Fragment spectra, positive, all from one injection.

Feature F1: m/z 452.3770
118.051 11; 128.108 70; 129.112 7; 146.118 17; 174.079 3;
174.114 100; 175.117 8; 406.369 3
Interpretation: Tentative composition C27H50NO4+. RT = 597 s.
Annotated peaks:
m/z 118.051 C4H8NO3+
m/z 128.108 C7H14NO+
m/z 146.118 C7H16NO2+
m/z 174.114 C8H16NO3+

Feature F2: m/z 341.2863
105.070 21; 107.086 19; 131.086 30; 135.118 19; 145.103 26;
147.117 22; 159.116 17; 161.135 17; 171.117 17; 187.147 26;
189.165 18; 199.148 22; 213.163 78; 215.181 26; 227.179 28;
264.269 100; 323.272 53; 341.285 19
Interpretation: Tentative composition C24H37O+. RT = 598 s.
Chance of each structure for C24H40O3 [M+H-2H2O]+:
CC(CCC=O)C1CCC2C3C(O)CC4CCCCC4(C)C3CC(O)C12C, p=0.07
CC(CCCO)C1CCC2C3CCC4CC(O)CCC4(C)C3CC(=O)C12C, p=0.06
other, p=0.87
Annotated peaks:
m/z 105.070 C8H9+
m/z 107.086 C8H11+
m/z 131.086 C10H11+
m/z 135.118 C10H15+
m/z 145.103 C11H13+ (C13H24O lost)
m/z 147.117 C11H15+ (C13H22O lost)
m/z 159.116 C12H15+ (C12H22O lost)
m/z 171.117 C13H15+ (C11H22O lost)
m/z 187.147 C14H19+ (C10H18O lost)
m/z 189.165 C14H21+ (C10H16O lost)
m/z 199.148 C15H19+ (C9H18O lost)
m/z 213.163 C16H21+ (C8H16O lost)
m/z 215.181 C16H23+ (C8H14O lost)
m/z 227.179 C17H23+ (C7H14O lost)
m/z 323.272 C24H35+ (H2O lost)
m/z 341.285 C24H37O+ precursor

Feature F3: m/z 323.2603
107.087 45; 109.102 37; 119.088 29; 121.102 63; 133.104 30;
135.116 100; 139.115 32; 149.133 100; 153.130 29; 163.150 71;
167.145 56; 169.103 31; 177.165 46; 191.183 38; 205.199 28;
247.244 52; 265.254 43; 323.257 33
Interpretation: Tentative composition C20H35O3+. RT = 616 s.
Annotated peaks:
m/z 107.087 C8H11+
m/z 109.102 C8H13+
m/z 121.102 C9H13+
m/z 135.116 C10H15+ (C10H20O3 lost)
m/z 149.133 C11H17+ (C9H18O3 lost)
m/z 169.103 C13H13+ (C7H22O3 lost)
m/z 177.165 C13H21+ (C7H14O3 lost)
m/z 247.244 C18H31+ (C2H4O3 lost)
m/z 265.254 C18H33O+ (C2H2O2 lost)
m/z 323.257 C20H35O3+ precursor

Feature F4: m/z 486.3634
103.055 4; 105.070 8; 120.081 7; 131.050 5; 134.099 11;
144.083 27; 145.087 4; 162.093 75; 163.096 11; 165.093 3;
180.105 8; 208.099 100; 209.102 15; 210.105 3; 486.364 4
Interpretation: Tentative composition C30H48NO4+. Much of the strong signal is not assigned to this ion. RT = 618 s

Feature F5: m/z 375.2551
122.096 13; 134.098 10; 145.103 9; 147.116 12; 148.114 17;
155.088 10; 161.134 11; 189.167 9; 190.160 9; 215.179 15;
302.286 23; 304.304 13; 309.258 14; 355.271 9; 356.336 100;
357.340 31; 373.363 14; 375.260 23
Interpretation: Tentative composition C23H35O4+. This scan alone may not settle the call. Much of the strong signal is not assigned to this ion. RT = 623 s

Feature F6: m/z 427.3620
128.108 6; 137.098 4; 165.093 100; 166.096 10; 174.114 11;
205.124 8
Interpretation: Ion C29H47O2+, likely [M+H]+ of C29H46O2; structure open. Much of the strong signal is not assigned to this ion. RT = 627 s

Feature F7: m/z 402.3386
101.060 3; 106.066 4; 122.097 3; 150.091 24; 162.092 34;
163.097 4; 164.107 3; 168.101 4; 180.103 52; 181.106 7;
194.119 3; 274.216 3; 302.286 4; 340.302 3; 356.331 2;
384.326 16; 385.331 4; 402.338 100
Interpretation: Ion C26H44NO2+, likely [M+H]+ of C26H43NO2; structure open. RT = 782 s.
Annotated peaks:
m/z 101.060 C5H9O2+
m/z 106.066 C7H8N+
m/z 122.097 C8H12N+
m/z 150.091 C9H12NO+
m/z 162.092 C10H12NO+
m/z 164.107 C10H14NO+
m/z 168.101 C9H14NO2+
m/z 180.103 C10H14NO2+
m/z 194.119 C11H16NO2+
m/z 274.216 C18H28NO+ (C8H16O lost)
m/z 302.286 C21H36N+ (C5H8O2 lost)
m/z 340.302 C24H38N+ (C2H6O2 lost)
m/z 356.331 C25H42N+ (CH2O2 lost)
m/z 384.326 C26H42NO+ (H2O lost)
m/z 402.338 C26H44NO2+ precursor

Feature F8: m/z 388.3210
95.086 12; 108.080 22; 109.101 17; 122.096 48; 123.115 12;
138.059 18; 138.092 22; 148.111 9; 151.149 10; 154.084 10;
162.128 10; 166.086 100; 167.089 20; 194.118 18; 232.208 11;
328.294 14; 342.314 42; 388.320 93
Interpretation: Tentative composition C25H42NO2+. RT = 786 s.
Annotated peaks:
m/z 95.086 C7H11+
m/z 108.080 C7H10N+
m/z 109.101 C8H13+
m/z 122.096 C8H12N+
m/z 123.115 C9H15+
m/z 138.092 C8H12NO+
m/z 148.111 C10H14N+
m/z 151.149 C11H19+
m/z 154.084 C8H12NO2+
m/z 162.128 C11H16N+
m/z 166.086 C9H12NO2+
m/z 194.118 C11H16NO2+ (C14H26 lost)
m/z 232.208 C16H26N+ (C9H16O2 lost)
m/z 342.314 C24H40N+ (CH2O2 lost)
m/z 388.320 C25H42NO2+ precursor

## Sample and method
Organisms in the study include: Homo sapiens, Rattus norvegicus
MS platform: maXis
Preparation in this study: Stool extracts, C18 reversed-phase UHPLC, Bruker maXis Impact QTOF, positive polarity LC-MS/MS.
Material: stool
Method: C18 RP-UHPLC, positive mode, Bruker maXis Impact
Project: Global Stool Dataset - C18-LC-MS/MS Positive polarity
Tags: Stool
